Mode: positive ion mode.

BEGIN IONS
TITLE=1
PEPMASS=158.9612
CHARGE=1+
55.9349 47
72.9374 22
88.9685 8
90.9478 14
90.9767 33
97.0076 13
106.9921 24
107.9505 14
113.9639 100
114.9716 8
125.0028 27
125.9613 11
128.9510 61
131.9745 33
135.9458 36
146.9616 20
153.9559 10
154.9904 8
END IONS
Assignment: Likely inorganic or metal-containing ion. Eluted at 3.2 min.

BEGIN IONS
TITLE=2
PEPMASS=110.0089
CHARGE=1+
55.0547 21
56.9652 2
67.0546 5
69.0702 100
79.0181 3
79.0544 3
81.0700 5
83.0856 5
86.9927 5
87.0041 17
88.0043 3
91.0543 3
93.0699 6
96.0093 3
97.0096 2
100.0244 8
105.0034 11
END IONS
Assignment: Reads as magnesium adduct ion (MgC3H4NO2+). This scan alone may not settle the call. Eluted at 3.2 min.

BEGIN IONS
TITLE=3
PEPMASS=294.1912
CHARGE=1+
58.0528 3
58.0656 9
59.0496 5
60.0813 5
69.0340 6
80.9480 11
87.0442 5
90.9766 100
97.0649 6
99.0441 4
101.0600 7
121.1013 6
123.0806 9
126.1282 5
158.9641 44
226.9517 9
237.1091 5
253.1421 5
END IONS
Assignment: Likely inorganic or metal-containing ion. Eluted at 3.3 min.

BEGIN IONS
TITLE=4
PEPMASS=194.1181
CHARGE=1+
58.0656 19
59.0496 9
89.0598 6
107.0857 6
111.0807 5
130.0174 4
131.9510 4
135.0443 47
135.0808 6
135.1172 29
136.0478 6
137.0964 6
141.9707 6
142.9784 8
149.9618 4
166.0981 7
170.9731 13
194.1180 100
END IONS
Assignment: Tentative composition C11H16NO2+. Eluted at 3.1 min.
Fragment ions: 194.1180 C11H16NO2+ (precursor); 166.0981 C10H14O2+•; 137.0964 C9H13O+; 135.1172 C10H15+; 135.0808 C9H11O+; 135.0443 C8H7O2+; 111.0807 C7H11O+; 107.0857 C8H11+; 59.0496 C3H7O+; 58.0656 C3H8N+

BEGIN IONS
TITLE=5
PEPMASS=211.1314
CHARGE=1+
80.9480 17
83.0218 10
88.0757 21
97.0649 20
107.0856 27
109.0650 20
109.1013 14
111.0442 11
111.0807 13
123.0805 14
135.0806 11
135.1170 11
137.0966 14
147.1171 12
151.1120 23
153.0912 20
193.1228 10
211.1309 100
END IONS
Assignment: Low-mass fragments fit 151.1120 C10H15O+, 147.1171 C11H15+, 137.0966 C9H13O+, 135.1170 C10H15+, 135.0806 C9H11O+, 111.0807 C7H11O+, 111.0442 C6H7O2+, 109.1013 C8H13+, 109.0650 C7H9O+, 107.0856 C8H11+, 97.0649 C6H9O+, 88.0757 C4H10NO+. Eluted at 3.2 min.

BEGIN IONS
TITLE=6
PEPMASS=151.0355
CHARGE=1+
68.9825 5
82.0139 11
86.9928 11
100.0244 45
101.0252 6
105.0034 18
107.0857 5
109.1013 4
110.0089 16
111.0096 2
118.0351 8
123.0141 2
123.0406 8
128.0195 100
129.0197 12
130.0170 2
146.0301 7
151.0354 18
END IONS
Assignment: Reads as magnesium adduct ion (MgC5H7N2O2+). Eluted at 3.2 min.

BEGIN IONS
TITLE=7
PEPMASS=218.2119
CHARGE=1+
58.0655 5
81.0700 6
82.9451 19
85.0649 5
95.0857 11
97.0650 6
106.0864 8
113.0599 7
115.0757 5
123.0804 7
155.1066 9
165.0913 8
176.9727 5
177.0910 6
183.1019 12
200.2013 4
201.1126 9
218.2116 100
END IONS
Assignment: Tentative composition C12H28NO2+. This scan alone may not settle the call. Eluted at 3.2 min.

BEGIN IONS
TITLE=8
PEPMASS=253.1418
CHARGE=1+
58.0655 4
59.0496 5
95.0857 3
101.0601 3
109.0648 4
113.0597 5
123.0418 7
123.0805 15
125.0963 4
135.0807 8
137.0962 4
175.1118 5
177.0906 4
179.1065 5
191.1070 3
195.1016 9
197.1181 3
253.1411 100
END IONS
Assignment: Low-mass fragments fit 137.0962 C9H13O+, 135.0807 C9H11O+, 125.0963 C8H13O+, 113.0597 C6H9O2+, 109.0648 C7H9O+, 101.0601 C5H9O2+, 95.0857 C7H11+, 59.0496 C3H7O+, 58.0655 C3H8N+. Eluted at 3.3 min.

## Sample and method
MS platform: Q Exactive
Run type: blank
Data set: Nicotine Feeding Response Metabolomics
Repository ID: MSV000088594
